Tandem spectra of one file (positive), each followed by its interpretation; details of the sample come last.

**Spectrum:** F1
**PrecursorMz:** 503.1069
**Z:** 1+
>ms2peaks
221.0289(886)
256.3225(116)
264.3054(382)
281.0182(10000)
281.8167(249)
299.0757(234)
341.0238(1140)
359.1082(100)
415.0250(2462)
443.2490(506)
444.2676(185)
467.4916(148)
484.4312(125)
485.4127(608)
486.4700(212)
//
Likely siloxane background ion. A better scan would help confirm this. (p = 0.93). tR 3151 s.

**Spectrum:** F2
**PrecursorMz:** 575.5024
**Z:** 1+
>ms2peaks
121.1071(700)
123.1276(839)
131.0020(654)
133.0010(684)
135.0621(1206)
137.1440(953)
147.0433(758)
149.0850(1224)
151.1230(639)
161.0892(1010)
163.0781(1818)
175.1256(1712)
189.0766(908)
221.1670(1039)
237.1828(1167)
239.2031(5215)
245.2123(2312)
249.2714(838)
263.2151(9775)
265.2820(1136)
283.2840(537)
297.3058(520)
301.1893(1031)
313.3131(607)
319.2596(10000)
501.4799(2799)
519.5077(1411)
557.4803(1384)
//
The ion is C37H67O4+. A better scan would help confirm this. Some main peaks are unassigned, so the spectrum may be mixed. tR 3156 s.

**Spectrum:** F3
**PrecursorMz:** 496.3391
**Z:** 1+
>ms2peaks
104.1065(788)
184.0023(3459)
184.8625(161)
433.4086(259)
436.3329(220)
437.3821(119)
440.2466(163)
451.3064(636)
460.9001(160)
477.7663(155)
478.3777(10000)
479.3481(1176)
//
Best ion formula, uncertain: C24H51NO7P+. Some main peaks are unassigned, so the spectrum may be mixed. tR 3158 s.

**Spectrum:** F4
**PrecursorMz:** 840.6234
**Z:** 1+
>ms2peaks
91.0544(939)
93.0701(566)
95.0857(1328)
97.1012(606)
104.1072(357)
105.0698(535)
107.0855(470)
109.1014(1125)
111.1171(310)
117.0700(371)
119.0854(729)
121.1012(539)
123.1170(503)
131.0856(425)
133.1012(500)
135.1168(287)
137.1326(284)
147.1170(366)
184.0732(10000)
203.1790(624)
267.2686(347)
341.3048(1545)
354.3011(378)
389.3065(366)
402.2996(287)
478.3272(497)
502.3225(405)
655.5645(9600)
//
Small ions: 123.1170 C9H15+, 121.1012 C9H13+, 119.0854 C9H11+, 109.1014 C8H13+, 105.0698 C8H9+, 97.1012 C7H13+, 95.0857 C7H11+, 93.0701 C7H9+, 91.0544 C7H7+. tR 3165 s.

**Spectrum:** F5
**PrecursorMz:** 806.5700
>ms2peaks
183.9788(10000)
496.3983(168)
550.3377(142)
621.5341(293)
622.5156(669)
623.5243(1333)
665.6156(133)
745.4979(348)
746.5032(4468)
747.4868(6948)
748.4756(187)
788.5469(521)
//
Best ion formula, uncertain: C46H81NO8P+. tR 3176 s.

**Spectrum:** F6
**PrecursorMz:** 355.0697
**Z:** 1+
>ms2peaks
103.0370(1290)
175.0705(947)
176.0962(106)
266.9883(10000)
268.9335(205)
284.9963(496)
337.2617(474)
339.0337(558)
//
Likely siloxane background ion. A better scan would help confirm this. (p = 0.93). tR 3184 s.

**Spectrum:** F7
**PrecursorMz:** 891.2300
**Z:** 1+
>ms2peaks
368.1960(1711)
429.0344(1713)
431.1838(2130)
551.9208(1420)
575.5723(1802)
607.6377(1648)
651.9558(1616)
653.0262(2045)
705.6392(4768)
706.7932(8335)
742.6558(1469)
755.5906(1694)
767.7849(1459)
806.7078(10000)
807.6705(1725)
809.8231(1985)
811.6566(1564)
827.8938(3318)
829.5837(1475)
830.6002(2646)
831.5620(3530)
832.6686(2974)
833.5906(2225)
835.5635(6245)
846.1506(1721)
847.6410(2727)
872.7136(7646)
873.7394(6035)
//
Best ion formula, uncertain: C42H44NaO20+. Some main peaks are unassigned, so the spectrum may be mixed. tR 3187 s.

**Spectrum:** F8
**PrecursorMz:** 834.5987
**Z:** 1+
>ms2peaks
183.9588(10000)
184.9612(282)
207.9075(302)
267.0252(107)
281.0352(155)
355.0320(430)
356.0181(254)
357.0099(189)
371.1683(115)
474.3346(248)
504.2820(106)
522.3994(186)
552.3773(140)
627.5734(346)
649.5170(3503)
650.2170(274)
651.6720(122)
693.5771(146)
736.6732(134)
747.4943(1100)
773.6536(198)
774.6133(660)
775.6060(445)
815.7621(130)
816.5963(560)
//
Best ion formula, uncertain: C48H85NO8P+. Another ion of the same compound would help confirm this. Some main peaks are unassigned, so the spectrum may be mixed. tR 3190 s.

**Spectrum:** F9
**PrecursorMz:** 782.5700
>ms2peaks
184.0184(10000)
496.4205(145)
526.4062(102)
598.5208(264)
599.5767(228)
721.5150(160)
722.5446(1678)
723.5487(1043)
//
Best ion formula, uncertain: C44H81NO8P+. Some main peaks are unassigned, so the spectrum may be mixed. tR 3197 s.

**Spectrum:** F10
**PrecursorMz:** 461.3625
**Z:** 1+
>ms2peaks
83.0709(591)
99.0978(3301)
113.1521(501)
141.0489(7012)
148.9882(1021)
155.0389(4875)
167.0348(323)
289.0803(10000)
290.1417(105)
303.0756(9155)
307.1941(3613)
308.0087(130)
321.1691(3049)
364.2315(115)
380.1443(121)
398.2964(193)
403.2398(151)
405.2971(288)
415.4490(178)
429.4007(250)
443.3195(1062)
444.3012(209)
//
Best ion formula, uncertain: C29H49O4+. A better scan would help confirm this. Some main peaks are unassigned, so the spectrum may be mixed. tR 3208 s.

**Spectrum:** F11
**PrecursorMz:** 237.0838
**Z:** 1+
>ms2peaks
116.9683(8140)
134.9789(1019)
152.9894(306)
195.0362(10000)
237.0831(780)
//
Likely calcium adduct ion: CaC8H21O3S+. (p = 0.93). tR 3210 s.

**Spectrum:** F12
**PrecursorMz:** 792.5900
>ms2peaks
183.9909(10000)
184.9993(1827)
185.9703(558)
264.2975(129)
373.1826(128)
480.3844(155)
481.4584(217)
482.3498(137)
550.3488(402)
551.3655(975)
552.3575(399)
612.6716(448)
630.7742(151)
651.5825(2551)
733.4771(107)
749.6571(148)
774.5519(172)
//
The ion is C46H83NO7P+. A better scan would help confirm this. tR 3214 s.

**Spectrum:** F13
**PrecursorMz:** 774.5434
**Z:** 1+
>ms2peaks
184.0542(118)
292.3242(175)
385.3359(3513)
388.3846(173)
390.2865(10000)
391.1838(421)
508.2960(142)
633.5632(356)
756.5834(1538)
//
Best ion formula, uncertain: C45H77NO7P+. tR 3219 s.

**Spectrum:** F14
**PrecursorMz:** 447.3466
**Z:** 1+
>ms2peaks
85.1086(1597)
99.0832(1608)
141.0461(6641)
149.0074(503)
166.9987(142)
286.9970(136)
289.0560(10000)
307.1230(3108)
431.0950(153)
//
Best ion formula, uncertain: C28H47O4+. A better scan would help confirm this. Some main peaks are unassigned, so the spectrum may be mixed. tR 3228 s.

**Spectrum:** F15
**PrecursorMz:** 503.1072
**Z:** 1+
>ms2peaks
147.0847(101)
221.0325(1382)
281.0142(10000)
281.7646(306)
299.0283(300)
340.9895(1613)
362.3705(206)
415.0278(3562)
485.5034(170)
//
Likely siloxane background ion. A better scan would help confirm this. (p = 0.93). tR 3230 s.

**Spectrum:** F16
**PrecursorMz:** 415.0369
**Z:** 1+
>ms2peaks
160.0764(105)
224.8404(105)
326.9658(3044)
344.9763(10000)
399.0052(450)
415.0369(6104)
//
Likely inorganic or metal-containing ion. (p = 0.80). tR 3231 s.

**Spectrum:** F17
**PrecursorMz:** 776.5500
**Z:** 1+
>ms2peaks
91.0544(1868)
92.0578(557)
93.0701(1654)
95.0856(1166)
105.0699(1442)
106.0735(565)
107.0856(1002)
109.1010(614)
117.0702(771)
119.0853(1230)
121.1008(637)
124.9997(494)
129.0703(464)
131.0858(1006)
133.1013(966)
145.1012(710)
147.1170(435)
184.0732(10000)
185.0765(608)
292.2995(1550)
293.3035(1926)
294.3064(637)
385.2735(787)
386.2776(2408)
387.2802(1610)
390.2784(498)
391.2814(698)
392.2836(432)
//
Best ion formula, uncertain: C45H77NO7P+. The selected precursor is its M+2 isotope peak. (p = 0.64). tR 3232 s.

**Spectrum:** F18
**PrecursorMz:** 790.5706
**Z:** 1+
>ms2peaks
184.0139(9380) "C5H8NNaO3P+"
480.4462(300)
550.3793(1428) "C32H55O5P+•"
605.5908(10000)
606.2572(328)
648.8041(323)
649.6074(3389)
730.4933(920)
731.5662(383)
732.6134(451)
746.5425(245)
747.5792(341)
772.6036(181)
//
Best ion formula, uncertain: C44H82NNaO7P+. Another ion of the same compound would help confirm this. (p = 0.65). tR 3238 s.

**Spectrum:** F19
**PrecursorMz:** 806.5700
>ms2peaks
184.0358(1527) "C8H8O5+•"
623.5791(1755) "C43H75O2+"
746.8726(804)
747.5710(10000) "C45H80O6P+ (loss of CHNO2)"
748.6797(812)
//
Best ion formula, uncertain: C46H81NO8P+. (p = 0.74). tR 3239 s.

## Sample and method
Source: Mus musculus
Instrument: LTQ Orbitrap Velos
Material: lung
Time: 1 days
Method: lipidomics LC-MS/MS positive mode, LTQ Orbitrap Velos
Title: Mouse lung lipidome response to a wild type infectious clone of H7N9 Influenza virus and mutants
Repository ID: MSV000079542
